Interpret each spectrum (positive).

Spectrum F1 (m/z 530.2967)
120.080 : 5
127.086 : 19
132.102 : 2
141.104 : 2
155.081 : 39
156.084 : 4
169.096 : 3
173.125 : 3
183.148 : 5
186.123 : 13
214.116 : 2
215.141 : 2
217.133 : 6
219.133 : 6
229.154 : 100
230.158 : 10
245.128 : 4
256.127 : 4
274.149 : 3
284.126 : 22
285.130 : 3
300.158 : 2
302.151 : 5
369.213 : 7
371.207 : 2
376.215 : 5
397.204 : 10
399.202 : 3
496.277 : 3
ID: Assigned ions: 284.126 C17H18NO3+, 229.154 C11H21N2O3+, 155.081 C7H11N2O2+. Tentatively CCC(C)C(NC(=O)C1CCCN1C(=O)C(Cc1ccccc1)NC(=O)C1CCCN1C(=O)CN)C(=O)O or a related isomer (C27H39N5O6, [M+H]+). Class: Polypeptides. Retention time: 4.5 min.
Possible structures for C27H39N5O6 [M+H]+ (probability): CCC(C)C(NC(=O)C1CCCN1C(=O)C(Cc1ccccc1)NC(=O)C1CCCN1C(=O)CN)C(=O)O: 0.29; CC(C)CC(NC(=O)C1CCCN1C(=O)C(Cc1ccccc1)NC(=O)C1CCCN1C(=O)CN)C(=O)O: 0.17; none of these: 0.54

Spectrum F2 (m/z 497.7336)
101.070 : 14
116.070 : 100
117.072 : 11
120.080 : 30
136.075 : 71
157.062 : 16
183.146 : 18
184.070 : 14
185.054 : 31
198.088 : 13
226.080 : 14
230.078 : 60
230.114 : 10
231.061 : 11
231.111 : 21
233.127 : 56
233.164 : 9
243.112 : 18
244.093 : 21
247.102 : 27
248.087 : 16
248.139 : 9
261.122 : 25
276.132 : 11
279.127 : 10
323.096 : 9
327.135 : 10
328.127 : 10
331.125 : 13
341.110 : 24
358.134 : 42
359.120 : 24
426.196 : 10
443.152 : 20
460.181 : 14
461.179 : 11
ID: By mass alone: 120.080 C8H10N+, 116.070 C5H10NO2+, 101.070 C4H9N2O+. Often a marker: 120.080 (phenylalanine immonium); isomers are possible. Formula: undetermined. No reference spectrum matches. Retention time: 4.6 min.

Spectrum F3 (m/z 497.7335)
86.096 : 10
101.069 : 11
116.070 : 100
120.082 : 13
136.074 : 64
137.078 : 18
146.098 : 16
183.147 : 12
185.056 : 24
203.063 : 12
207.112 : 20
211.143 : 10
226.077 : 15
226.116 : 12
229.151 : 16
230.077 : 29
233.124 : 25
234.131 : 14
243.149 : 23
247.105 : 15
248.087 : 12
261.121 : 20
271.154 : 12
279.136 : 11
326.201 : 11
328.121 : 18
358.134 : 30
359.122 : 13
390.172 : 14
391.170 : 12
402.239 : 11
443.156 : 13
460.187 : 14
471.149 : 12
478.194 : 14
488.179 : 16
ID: By mass alone: 116.070 C5H10NO2+, 86.096 C5H12N+. Formula: undetermined. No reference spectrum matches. Retention time: 4.6 min.

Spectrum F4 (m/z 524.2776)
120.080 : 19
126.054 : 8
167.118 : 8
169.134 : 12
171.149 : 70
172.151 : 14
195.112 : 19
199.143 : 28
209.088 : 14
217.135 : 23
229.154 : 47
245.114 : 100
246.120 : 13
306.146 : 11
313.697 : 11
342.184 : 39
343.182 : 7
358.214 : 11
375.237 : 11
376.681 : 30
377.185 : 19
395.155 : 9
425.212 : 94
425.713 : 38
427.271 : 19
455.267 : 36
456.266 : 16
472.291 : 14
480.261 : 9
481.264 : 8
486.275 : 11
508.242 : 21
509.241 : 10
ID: By mass alone: 169.134 C9H17N2O+, 167.118 C9H15N2O+, 120.080 C8H10N+. Often a marker: 120.080 (phenylalanine immonium); isomers are possible. Formula: undetermined. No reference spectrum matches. Retention time: 4.6 min.

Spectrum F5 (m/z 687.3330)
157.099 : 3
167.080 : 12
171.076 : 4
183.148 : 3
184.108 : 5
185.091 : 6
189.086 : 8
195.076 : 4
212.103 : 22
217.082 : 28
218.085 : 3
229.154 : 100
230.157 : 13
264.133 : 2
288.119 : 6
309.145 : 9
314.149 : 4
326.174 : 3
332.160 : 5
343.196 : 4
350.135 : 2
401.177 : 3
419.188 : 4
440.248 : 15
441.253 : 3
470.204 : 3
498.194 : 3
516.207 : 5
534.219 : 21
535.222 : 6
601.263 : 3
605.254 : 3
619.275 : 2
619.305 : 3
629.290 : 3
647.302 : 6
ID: Formula: undetermined. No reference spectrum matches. Retention time: 4.7 min.

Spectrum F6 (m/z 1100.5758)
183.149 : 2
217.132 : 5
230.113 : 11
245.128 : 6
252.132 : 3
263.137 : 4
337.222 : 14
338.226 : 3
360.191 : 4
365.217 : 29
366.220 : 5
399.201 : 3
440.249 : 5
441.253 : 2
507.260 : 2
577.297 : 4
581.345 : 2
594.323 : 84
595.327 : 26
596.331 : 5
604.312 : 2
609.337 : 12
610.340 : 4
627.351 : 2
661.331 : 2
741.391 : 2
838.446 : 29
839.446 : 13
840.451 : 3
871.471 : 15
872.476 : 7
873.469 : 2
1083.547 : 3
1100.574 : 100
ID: Composition C55H78N11O13+; not identified further. Class: Carboxylic acids and derivatives. Retention time: 4.7 min.

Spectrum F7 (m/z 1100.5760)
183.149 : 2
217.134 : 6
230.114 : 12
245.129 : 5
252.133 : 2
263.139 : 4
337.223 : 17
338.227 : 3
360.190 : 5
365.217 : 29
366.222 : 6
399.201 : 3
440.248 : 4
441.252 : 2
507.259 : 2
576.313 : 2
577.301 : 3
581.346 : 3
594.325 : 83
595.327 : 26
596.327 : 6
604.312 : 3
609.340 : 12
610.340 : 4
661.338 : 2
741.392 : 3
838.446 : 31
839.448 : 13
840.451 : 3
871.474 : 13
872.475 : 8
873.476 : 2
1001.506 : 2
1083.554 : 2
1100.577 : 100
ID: Fragment formulas: 263.139 C14H19N2O3+, 217.134 C13H17N2O+. Composition C55H78N11O13+; not identified further. Class: Carboxylic acids and derivatives. Retention time: 4.7 min.

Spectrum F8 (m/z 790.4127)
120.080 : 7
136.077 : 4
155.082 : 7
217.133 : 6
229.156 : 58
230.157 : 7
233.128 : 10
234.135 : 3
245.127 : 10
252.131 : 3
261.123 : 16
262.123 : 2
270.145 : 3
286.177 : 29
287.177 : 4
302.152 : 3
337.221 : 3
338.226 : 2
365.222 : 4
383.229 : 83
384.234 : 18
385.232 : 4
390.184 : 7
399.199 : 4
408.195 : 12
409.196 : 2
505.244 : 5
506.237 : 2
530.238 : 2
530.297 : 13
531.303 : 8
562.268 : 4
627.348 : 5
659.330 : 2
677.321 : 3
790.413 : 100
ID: Fragments: 261.123 C14H17N2O3+, 245.127 C14H17N2O2+. [M+H]+ of C41H55N7O9; probably CCC(C)C(NC(=O)C1CCCN1C(=O)CNC(=O)C1CCCN1C(=O)C(Cc1ccccc1)NC(=O)C1CCCN1C(=O)C(N)Cc1ccc(O)cc1)C(=O)O or a near isomer. Retention time: 4.7 min.
Possible structures for C41H55N7O9 [M+H]+ (probability): CCC(C)C(NC(=O)C1CCCN1C(=O)CNC(=O)C1CCCN1C(=O)C(Cc1ccccc1)NC(=O)C1CCCN1C(=O)C(N)Cc1ccc(O)cc1)C(=O)O: 0.71; none of these: 0.29

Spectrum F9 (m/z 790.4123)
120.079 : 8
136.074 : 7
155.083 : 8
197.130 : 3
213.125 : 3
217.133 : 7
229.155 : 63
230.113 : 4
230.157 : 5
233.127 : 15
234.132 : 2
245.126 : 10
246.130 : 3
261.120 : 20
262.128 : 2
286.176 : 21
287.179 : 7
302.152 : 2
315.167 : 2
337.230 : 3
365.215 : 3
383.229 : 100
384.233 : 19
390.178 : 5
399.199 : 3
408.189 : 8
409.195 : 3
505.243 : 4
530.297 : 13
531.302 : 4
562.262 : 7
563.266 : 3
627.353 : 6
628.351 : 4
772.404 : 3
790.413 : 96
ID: Peaks explained: 233.127 C13H17N2O2+, 229.155 C11H21N2O3+, 155.083 C12H11+, 120.079 C8H10N+. [M+H]+ of C41H55N7O9; probably CCC(C)C(NC(=O)C1CCCN1C(=O)CNC(=O)C1CCCN1C(=O)C(Cc1ccccc1)NC(=O)C1CCCN1C(=O)C(N)Cc1ccc(O)cc1)C(=O)O or a near isomer. Retention time: 4.8 min.
Possible structures for C41H55N7O9 [M+H]+ (probability): CCC(C)C(NC(=O)C1CCCN1C(=O)CNC(=O)C1CCCN1C(=O)C(Cc1ccccc1)NC(=O)C1CCCN1C(=O)C(N)Cc1ccc(O)cc1)C(=O)O: 0.71; none of these: 0.29

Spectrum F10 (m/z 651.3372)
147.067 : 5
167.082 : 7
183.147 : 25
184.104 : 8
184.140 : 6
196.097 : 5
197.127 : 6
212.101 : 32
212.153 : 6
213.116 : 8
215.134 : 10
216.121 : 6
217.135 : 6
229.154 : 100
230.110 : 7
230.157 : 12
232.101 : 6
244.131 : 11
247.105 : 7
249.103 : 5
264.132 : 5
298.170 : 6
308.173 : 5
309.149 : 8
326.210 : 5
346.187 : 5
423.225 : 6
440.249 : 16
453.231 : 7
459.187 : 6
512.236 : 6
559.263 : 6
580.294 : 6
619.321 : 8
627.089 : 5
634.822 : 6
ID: Ion C30H47N6O10+, likely [M+H]+ of C30H46N6O10; structure open. This scan alone may not settle the call. Retention time: 4.9 min.

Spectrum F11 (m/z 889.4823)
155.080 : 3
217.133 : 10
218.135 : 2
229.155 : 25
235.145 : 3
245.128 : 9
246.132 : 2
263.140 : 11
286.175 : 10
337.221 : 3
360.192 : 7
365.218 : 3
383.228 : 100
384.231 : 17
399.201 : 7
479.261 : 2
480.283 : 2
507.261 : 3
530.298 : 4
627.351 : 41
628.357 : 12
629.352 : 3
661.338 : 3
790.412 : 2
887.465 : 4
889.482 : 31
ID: Main product ions: 229.155 C11H21N2O3+, 217.133 C13H17N2O+. Tentatively CCC(C)C(NC(=O)C1CCCN1C(=O)CNC(=O)C1CCCN1C(=O)C(Cc1ccccc1)NC(=O)C1CCCN1C(=O)C(Cc1ccc(O)cc1)NC(=O)C(N)C(C)C)C(=O)O or a related isomer (C46H64N8O10, [M+H]+). Class: Carboxylic acids and derivatives. Retention time: 4.9 min.
Possible structures for C46H64N8O10 [M+H]+ (probability): CCC(C)C(NC(=O)C1CCCN1C(=O)CNC(=O)C1CCCN1C(=O)C(Cc1ccccc1)NC(=O)C1CCCN1C(=O)C(Cc1ccc(O)cc1)NC(=O)C(N)C(C)C)C(=O)O: 0.38; none of these: 0.62

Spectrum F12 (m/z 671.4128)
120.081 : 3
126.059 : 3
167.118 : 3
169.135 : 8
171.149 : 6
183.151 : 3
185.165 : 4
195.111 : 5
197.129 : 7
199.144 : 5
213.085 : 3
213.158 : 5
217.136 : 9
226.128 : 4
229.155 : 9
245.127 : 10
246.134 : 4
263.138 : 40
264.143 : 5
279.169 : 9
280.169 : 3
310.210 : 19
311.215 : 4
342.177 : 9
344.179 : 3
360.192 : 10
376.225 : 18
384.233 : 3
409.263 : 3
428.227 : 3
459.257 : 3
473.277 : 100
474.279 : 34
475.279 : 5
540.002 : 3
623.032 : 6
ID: Fragment formulas: 473.277 C25H37N4O5+, 376.225 C25H30NO2+, 310.210 C16H28N3O3+, 263.138 C14H19N2O3+. Tentatively CC(C)CC(NC(=O)C(Cc1ccccc1)NC(=O)C1CCCN1C(=O)C1CCCN1C(=O)C(NC(=O)C(N)C(C)C)C(C)C)C(=O)O or a related isomer (C35H54N6O7, [M+H]+). Class: Polypeptides. Retention time: 4.9 min.
Possible structures for C35H54N6O7 [M+H]+ (probability): CC(C)CC(NC(=O)C(Cc1ccccc1)NC(=O)C1CCCN1C(=O)C1CCCN1C(=O)C(NC(=O)C(N)C(C)C)C(C)C)C(=O)O: 0.54; CCC(C)C(NC(=O)C(Cc1ccccc1)NC(=O)C1CCCN1C(=O)C1CCCN1C(=O)C(NC(=O)C(N)C(C)C)C(C)C)C(=O)O (in silico): 0.05; none of these: 0.41

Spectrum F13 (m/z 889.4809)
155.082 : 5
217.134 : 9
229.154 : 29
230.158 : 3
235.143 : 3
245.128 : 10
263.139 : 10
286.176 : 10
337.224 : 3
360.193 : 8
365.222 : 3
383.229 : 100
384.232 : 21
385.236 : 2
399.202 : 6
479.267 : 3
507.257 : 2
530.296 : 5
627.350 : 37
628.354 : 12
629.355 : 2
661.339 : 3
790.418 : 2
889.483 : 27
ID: Fragment formulas: 263.139 C14H19N2O3+, 245.128 C14H17N2O2+, 229.154 C11H21N2O3+, 217.134 C13H17N2O+. Tentatively CCC(C)C(NC(=O)C1CCCN1C(=O)CNC(=O)C1CCCN1C(=O)C(Cc1ccccc1)NC(=O)C1CCCN1C(=O)C(Cc1ccc(O)cc1)NC(=O)C(N)C(C)C)C(=O)O or a related isomer (C46H64N8O10, [M+H]+). Class: Carboxylic acids and derivatives. Retention time: 4.9 min.
Possible structures for C46H64N8O10 [M+H]+ (probability): CCC(C)C(NC(=O)C1CCCN1C(=O)CNC(=O)C1CCCN1C(=O)C(Cc1ccccc1)NC(=O)C1CCCN1C(=O)C(Cc1ccc(O)cc1)NC(=O)C(N)C(C)C)C(=O)O: 0.38; none of these: 0.62

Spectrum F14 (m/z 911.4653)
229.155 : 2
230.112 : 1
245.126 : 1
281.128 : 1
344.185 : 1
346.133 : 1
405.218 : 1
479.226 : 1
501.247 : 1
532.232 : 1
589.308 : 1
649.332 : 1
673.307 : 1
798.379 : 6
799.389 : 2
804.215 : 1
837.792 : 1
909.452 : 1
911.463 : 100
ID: Tentatively CCC(C)C(NC(=O)C1CCCN1C(=O)CNC(=O)C1CCCN1C(=O)C(Cc1ccccc1)NC(=O)C1CCCN1C(=O)C(Cc1ccc(O)cc1)NC(=O)C(N)C(C)C)C(=O)O or a related isomer (C46H64N8O10, [M+Na]+). Class: Carboxylic acids and derivatives. Another ion of the same compound would help confirm this. Retention time: 4.9 min.

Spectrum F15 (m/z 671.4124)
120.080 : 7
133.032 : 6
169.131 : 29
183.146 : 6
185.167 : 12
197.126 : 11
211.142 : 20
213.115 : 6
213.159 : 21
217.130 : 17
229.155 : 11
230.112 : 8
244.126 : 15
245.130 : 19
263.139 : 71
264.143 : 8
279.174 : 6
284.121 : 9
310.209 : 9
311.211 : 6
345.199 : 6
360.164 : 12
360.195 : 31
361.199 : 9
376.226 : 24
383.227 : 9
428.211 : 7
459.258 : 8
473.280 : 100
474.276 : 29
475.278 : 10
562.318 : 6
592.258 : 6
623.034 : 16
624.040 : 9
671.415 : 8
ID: Tentatively CC(C)CC(NC(=O)C(Cc1ccccc1)NC(=O)C1CCCN1C(=O)C1CCCN1C(=O)C(NC(=O)C(N)C(C)C)C(C)C)C(=O)O or a related isomer (C35H54N6O7, [M+H]+). Class: Polypeptides. This scan alone may not settle the call. Retention time: 5.0 min.
Possible structures for C35H54N6O7 [M+H]+ (probability): CC(C)CC(NC(=O)C(Cc1ccccc1)NC(=O)C1CCCN1C(=O)C1CCCN1C(=O)C(NC(=O)C(N)C(C)C)C(C)C)C(=O)O: 0.53; CCC(C)C(NC(=O)C(Cc1ccccc1)NC(=O)C1CCCN1C(=O)C1CCCN1C(=O)C(NC(=O)C(N)C(C)C)C(C)C)C(=O)O (in silico): 0.04; none of these: 0.43

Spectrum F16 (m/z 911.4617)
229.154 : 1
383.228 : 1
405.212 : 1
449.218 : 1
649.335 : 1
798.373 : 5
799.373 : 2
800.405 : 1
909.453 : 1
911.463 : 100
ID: Tentative composition C46H64N8NaO10+. Retention time: 5.0 min.
Possible structures for C46H64N8O10 [M+Na]+ (probability): CCC(C)C(NC(=O)C1CCCN1C(=O)CNC(=O)C1CCCN1C(=O)C(Cc1ccccc1)NC(=O)C1CCCN1C(=O)C(Cc1ccc(O)cc1)NC(=O)C(N)C(C)C)C(=O)O: 0.28; CC(C)CC(NC(=O)C1CCCN1C(=O)CNC(=O)C1CCCN1C(=O)C(Cc1ccccc1)NC(=O)C1CCCN1C(=O)C(Cc1ccc(O)cc1)NC(=O)C(N)C(C)C)C(=O)O (in silico): 0.04; none of these: 0.68

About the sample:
Source: Staphylococcus aureus
Mass spectrometer: impact
Run details: medium: RPMI + 10% LB; method: positive polarity, MS2; time: 1.5 h; strain: TCH1516
Title: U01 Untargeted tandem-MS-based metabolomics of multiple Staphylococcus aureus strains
